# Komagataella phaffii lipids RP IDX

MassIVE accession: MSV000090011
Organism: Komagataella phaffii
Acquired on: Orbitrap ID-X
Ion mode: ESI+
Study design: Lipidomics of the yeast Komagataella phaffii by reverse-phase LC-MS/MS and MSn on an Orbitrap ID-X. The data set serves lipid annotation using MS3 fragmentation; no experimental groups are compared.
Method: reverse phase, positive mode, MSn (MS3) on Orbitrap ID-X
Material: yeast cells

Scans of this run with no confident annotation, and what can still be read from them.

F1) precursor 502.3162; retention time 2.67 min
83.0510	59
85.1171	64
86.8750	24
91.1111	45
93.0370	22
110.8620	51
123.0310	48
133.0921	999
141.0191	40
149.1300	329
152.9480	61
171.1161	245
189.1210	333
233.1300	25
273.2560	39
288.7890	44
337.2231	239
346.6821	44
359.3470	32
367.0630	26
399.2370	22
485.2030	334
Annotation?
Composition C29H44NO6+; not identified further. A better scan would help confirm this. Much of the strong signal is not assigned to this ion.

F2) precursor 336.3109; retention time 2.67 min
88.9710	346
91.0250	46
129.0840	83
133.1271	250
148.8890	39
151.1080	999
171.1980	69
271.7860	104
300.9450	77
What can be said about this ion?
Tentative composition C18H42NO4+. Another ion of the same compound would help confirm this. Much of the strong signal is not assigned to this ion.

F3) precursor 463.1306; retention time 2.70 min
73.0620	96
91.0810	27
149.0390	164
166.9910	54
223.0700	999
225.0150	181
227.2240	32
281.0721	436
283.1230	21
284.9890	154
297.2040	327
299.0440	632	C16H9F2N2S+
299.7891	45
355.1570	526	C21H22FNO3+•
359.0600	39
371.1080	160
429.1620	55
Best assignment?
Composition C23H22F3N2O3S+; not identified further. A better scan would help confirm this.

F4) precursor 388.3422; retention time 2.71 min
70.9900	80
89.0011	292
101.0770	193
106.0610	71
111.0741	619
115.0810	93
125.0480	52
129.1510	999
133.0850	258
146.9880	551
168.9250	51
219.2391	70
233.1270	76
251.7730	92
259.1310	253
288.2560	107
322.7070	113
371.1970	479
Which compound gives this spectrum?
Tentative composition C22H46NO4+. Much of the strong signal is not assigned to this ion.

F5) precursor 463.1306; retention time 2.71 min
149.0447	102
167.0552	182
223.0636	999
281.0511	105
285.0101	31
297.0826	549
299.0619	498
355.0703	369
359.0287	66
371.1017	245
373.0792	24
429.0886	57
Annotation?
Formula: undetermined. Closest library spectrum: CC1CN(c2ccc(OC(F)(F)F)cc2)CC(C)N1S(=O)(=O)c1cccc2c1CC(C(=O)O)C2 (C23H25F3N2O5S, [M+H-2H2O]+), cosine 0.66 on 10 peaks; too weak to name it.

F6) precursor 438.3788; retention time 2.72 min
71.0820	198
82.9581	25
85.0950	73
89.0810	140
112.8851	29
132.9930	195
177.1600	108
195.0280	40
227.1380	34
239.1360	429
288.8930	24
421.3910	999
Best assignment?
Composition C23H52NO6+; not identified further. A better scan would help confirm this. Much of the strong signal is not assigned to this ion.

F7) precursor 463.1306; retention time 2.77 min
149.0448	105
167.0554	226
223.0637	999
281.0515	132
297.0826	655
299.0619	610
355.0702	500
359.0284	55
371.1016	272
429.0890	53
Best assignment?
Formula: undetermined. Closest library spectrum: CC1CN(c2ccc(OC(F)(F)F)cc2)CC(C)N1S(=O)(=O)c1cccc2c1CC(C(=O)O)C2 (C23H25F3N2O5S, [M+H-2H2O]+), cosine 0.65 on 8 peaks; too weak to name it.

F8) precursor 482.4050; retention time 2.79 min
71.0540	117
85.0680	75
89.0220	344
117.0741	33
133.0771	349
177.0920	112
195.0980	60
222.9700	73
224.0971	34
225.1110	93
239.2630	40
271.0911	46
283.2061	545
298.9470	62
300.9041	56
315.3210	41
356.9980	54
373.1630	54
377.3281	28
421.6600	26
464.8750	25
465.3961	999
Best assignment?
Composition C25H56NO7+; not identified further. A better scan would help confirm this. Much of the strong signal is not assigned to this ion.

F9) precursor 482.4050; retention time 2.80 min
85.1009	27
89.0594	70
99.1163	24
133.0856	166
167.0552	30
177.1119	151
183.2103	25
221.1379	32
223.0636	69
225.0607	53
265.1642	22
271.2627	51
283.1748	370	C12H27O7+
297.0821	36
298.0820	50
299.0619	23
299.0797	77
315.2873	45
373.0994	61
447.1167	30
465.3784	999	C25H53O7+
482.4050	304	C25H56NO7+ precursor
Which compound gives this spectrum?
C25H56NO7+; most likely C25H52O7 as [M+NH4]+. No structure assigned. Likely class: Organooxygen compounds.
Candidates for C25H52O7 [M+NH4]+, with the chance of each: CCCCCCCCCCCCCOCCOCCOCCOCCOCCOCCO, p=0.33 | CC(C)CCCCCCCCCCOCCOCCOCCOCCOCCOCCO, p=0.15 | none of these, p=0.52

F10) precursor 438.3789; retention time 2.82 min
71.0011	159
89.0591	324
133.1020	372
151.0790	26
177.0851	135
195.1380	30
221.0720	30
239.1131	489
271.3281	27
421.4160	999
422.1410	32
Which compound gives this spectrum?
Composition C23H52NO6+; not identified further. A better scan would help confirm this.

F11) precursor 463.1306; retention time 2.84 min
73.0650	87	C4H9O+
91.0110	46	C2HF2N2+
149.0750	154
167.0020	55
223.0511	999
224.9401	38
243.0140	37
258.8850	190
266.9190	30
279.0950	49
280.8860	233
281.2460	120
285.0941	78
297.0280	231	C16H7F2N2S+
299.0981	442
326.9910	29
355.0020	290
356.1681	27
371.0210	142
372.0450	33
395.0700	39
404.2800	26
Which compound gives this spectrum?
Tentative composition C23H22F3N2O3S+. A better scan would help confirm this.

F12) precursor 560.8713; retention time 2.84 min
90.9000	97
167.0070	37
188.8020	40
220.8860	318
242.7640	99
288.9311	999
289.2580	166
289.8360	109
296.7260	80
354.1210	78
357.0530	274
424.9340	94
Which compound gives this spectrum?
Likely inorganic or metal-containing ion.

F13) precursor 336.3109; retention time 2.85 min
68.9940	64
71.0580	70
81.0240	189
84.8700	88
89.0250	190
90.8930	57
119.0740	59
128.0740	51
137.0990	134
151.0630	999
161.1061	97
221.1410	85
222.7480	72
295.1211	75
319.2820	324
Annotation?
Composition C18H42NO4+; not identified further. A better scan would help confirm this.

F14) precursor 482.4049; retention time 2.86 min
89.0594	72
133.0857	169
147.1007	26
147.1073	46
147.1143	32
147.1206	23
177.1120	148
221.1380	27
239.1487	27
271.2630	44
283.1749	408	C12H27O7+
315.2894	39
465.3785	999	C25H53O7+
482.4050	269	C25H56NO7+ precursor
Annotation?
C25H56NO7+; most likely C25H52O7 as [M+NH4]+. No structure assigned. Likely class: Organooxygen compounds.
Candidates for C25H52O7 [M+NH4]+, with the chance of each: CCCCCCCCCCCCCOCCOCCOCCOCCOCCOCCO, p=0.33 | CC(C)CCCCCCCCCCOCCOCCOCCOCCOCCOCCO, p=0.15 | none of these, p=0.52

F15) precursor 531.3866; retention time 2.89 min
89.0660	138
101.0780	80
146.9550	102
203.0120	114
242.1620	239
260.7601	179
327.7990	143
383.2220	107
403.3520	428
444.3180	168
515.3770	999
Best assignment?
Composition C27H56NaO8+; not identified further. Another ion of the same compound would help confirm this. Much of the strong signal is not assigned to this ion.
